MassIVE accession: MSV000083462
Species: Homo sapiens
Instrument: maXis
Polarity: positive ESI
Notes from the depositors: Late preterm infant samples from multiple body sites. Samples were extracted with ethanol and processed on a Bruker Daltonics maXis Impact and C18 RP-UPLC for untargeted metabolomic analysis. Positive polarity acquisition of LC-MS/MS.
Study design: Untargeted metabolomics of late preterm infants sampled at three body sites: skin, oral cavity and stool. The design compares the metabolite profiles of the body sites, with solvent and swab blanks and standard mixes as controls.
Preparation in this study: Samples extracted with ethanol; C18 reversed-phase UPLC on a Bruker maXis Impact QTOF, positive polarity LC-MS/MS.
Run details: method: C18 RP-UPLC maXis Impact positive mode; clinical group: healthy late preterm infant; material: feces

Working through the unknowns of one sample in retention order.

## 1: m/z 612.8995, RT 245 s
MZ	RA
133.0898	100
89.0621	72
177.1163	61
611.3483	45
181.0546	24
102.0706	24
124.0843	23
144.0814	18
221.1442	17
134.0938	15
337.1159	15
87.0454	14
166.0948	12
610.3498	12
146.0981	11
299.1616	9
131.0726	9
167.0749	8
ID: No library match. No confident formula. Small ions: 89.0621 C4H9O2+, 87.0454 C4H7O2+.

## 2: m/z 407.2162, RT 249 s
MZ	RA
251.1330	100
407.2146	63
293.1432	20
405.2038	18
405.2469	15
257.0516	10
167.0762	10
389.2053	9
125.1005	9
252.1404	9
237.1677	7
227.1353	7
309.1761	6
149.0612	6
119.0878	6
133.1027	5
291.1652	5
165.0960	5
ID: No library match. Ranked ion formulas (unconfirmed): C22H29F2N2O3+ 0.82. Top candidate: [M+H]+ of C22H28F2N2O3. Assuming C22H29F2N2O3+: fragment formulas: 389.2053 C22H27F2N2O2+, 227.1353 C12H17F2N2+.

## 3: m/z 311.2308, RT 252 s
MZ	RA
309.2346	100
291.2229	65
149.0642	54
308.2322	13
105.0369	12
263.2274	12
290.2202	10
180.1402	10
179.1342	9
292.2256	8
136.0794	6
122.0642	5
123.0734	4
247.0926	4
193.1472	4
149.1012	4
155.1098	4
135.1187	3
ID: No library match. No confident formula. Losses from the precursor: HF to 291.2229, CH4S to 263.2274.

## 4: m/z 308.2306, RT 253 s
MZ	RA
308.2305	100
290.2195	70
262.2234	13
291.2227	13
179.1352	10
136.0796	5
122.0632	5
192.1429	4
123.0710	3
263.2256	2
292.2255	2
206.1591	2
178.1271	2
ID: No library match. No confident formula. Losses from the precursor: H2O to 290.2195, CH2O2 to 262.2234.

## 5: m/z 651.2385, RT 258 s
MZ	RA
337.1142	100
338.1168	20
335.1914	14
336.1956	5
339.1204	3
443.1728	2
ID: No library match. Ranked ion formulas (unconfirmed): C31H39O15+ 0.13.

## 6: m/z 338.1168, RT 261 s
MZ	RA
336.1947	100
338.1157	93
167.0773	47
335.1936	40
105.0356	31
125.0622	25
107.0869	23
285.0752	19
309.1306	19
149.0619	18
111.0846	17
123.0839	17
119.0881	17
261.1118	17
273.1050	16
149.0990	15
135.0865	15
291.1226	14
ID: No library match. No confident formula. Small ions: 125.0622 C7H9O2+, 107.0869 C8H11+.

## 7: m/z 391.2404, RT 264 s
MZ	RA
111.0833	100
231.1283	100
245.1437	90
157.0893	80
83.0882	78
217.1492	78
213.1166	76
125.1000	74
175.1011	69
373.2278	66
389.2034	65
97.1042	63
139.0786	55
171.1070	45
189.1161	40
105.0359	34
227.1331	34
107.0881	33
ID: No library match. No confident formula. Losses from the precursor: H2O to 373.2278. Small ions: 107.0881 C8H11+.

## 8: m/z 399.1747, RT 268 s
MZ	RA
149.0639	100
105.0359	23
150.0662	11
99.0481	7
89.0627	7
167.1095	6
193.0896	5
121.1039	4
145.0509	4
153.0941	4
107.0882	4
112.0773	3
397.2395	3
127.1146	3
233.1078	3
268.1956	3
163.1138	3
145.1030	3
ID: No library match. Ranked ion formulas (unconfirmed): C22H24FN2O4+ 0.13.

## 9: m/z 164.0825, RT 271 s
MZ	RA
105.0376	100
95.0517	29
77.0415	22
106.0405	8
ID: Tentative composition C8H10N3O+. Much of the strong signal is not assigned to this ion.

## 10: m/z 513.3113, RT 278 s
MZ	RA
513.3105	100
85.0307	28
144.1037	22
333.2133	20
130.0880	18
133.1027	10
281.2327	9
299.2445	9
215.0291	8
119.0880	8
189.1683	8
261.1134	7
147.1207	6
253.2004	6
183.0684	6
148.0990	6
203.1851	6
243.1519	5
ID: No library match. No confident formula. Small ions: 85.0307 C4H5O2+.

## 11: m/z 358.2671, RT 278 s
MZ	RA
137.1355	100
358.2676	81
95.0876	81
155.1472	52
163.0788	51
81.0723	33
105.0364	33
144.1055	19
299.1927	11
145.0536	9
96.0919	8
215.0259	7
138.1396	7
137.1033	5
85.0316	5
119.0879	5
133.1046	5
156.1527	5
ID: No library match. No confident formula. Losses from the precursor: C3H9N to 299.1927. Small ions: 95.0876 C7H11+, 81.0723 C6H9+.

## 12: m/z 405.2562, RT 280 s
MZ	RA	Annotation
125.0988	100	C8H13O+
189.1157	73	C9H17O4+
245.1430	67	C12H21O5+
227.1319	64	C12H19O4+
217.1480	61
171.1046	51	C9H15O3+
387.2459	49
97.1033	43	C7H13+
107.0880	26	C8H11+
369.2357	18
153.0943	16
143.1103	14
126.1028	12
83.0869	12	C6H11+
228.1369	9
388.2466	8
98.1068	8
218.1507	7
ID: Tentative composition C20H37O8+.

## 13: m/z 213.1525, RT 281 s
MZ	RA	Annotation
105.0361	100	C7H5O+
149.0631	46
95.0515	14	C6H7O+
106.0382	11
93.0716	9	C7H9+
150.0678	7
77.0405	7	C6H5+
81.0729	6
79.0577	5
133.1005	5	C10H13+ loss of C2H8O3
105.0718	4
107.0855	4
91.0550	4
129.0501	2
ID: Tentative composition C12H21O3+. This scan alone may not settle the call.

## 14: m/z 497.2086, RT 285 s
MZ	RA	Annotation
261.1146	100
497.2097	19
437.1858	19
259.0985	18
377.1638	13
262.1179	8
317.1419	7	C16H22NaO5+
175.1156	7
117.0718	6	C9H9+
438.1885	6
133.1027	4
378.1679	4
260.1060	4
257.1176	3
95.0512	2
157.1048	2
ID: Tentative composition C22H34NaO11+. This scan alone may not settle the call.

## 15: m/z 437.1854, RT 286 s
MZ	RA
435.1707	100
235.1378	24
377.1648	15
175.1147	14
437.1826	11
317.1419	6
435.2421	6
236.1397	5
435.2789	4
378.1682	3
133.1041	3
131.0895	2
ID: Tentative composition C20H30NaO9+. This scan alone may not settle the call. Much of the strong signal is not assigned to this ion.

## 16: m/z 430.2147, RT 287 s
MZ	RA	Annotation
227.1311	100	C12H19O4+
245.1424	99
125.0985	68	C8H13O+
189.1157	53
149.0623	47	C9H9O2+
171.1054	37
235.1376	33
97.1032	18	C7H13+
175.1152	13
415.2406	12
107.0878	11	C8H11+
397.2267	8
135.0827	7	C9H11O+
153.0927	7	C9H13O2+
105.0360	7	C7H5O+
228.1354	5
83.0868	5	C6H11+
143.1088	5	C8H15O2+
ID: Tentative composition C20H32NO9+. Likely class: Benzene and substituted derivatives. This scan alone may not settle the call.

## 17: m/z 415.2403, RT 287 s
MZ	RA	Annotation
125.0984	100	C8H13O+
97.1035	64	C7H13+
227.1313	41	C12H19O4+
189.1156	40	C9H17O4+
171.1045	29	C9H15O3+
415.2389	25	C21H35O8+ precursor
149.0621	17	C9H9O2+
107.0863	17	C8H11+
83.0875	16	C6H11+
153.0931	11	C9H13O2+
135.0835	9
126.1017	8
261.1159	7
143.1089	6	C8H15O2+
397.2304	5
235.1338	5	C14H19O3+
81.0715	4	C6H9+
175.1130	4	C12H15O+
ID: Tentative composition C21H35O8+.

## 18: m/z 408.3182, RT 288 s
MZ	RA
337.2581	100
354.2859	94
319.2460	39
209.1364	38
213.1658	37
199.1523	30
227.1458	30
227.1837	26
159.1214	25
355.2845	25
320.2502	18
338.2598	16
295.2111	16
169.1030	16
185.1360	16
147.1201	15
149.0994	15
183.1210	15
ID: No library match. No confident formula. Losses from the precursor: 3 H2O to 354.2859.

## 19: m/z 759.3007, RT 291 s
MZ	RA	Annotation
759.3007	100	C39H43N4O12+ precursor
297.1289	22
583.2642	20
741.2894	20	C39H41N4O11+ loss of H2O
473.1622	13
742.2923	9
584.2721	9	C35H38NO7+
625.2802	8
523.2466	7
471.1982	6
474.1664	4
298.1332	3
299.1436	3
279.1163	3
743.2983	3
565.2612	3
455.1558	3
585.2706	2
ID: Tentative composition C39H43N4O12+. This scan alone may not settle the call.

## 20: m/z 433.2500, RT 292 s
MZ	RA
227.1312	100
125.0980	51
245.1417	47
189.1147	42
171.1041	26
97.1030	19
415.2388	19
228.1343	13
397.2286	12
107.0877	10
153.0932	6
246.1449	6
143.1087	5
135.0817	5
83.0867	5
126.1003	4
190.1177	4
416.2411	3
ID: Reads as magnesium adduct ion (MgC18H39N3O5S+).

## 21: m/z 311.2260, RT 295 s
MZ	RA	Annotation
149.0616	100	C9H9O2+
105.0345	50	C7H5O+
293.2145	21	C18H29O3+ loss of H2O
95.0514	10	C6H7O+
125.0967	10	C8H13O+
107.0883	9
119.0882	8	C9H11+
95.0881	8	C7H11+
105.0706	8	C8H9+
139.1144	8	C9H15O+
145.1057	7
147.1177	7	C11H15+
149.0951	7
151.1120	7	C10H15O+
215.0259	6
275.2055	6	C18H27O2+ loss of 2 H2O
291.2008	6
123.0814	6	C8H11O+
ID: Ion C18H31O4+, likely [M+H]+ of C18H30O4; structure open.

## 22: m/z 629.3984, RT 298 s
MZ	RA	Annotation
381.3196	100
345.1492	96	C23H21O3+
382.3244	35
399.3310	30	C27H43O2+
346.1504	16
141.0207	13	C6H5O4+
363.3119	12	C20H43O5+
575.3616	9	C33H51O8+ loss of 3 H2O
241.1011	9	C19H13+
400.3347	9
627.3216	8
557.3565	8	C33H49O7+ loss of H8O4
417.3405	8	C27H45O3+
227.0833	7
255.2136	6	C19H27+
337.1154	6	C13H21O10+
558.3611	6
397.3148	5
ID: Ion C33H57O11+, likely [M+H]+ of C33H56O11; structure open. Likely class: Steroids and steroid derivatives.

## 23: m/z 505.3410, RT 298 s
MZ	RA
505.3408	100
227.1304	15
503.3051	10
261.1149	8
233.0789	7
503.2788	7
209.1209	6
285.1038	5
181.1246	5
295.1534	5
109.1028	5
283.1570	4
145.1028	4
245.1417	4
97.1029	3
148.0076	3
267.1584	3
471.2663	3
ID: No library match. No confident formula. Small ions: 109.1028 C8H13+, 97.1029 C7H13+.

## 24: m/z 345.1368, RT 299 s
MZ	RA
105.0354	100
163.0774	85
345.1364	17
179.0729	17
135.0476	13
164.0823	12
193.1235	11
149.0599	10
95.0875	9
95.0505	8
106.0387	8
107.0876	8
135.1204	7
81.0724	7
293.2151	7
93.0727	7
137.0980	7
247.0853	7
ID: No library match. No confident formula. Small ions: 107.0876 C8H11+, 95.0875 C7H11+.

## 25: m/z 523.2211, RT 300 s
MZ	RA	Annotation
523.2214	100	C24H36NaO11+ precursor
463.2002	69
403.1783	35
201.1308	30	C14H17O+
117.0714	29	C9H9+
464.2047	24
521.3160	24
521.3515	19
143.0874	18	C11H11+
520.3069	14
343.1552	13	C18H24NaO5+
283.1347	13
159.1196	13	C12H15+
404.1827	10
202.1317	8
183.1176	7
107.0870	6	C8H11+
223.1123	6
ID: Tentative composition C24H36NaO11+. This scan alone may not settle the call.
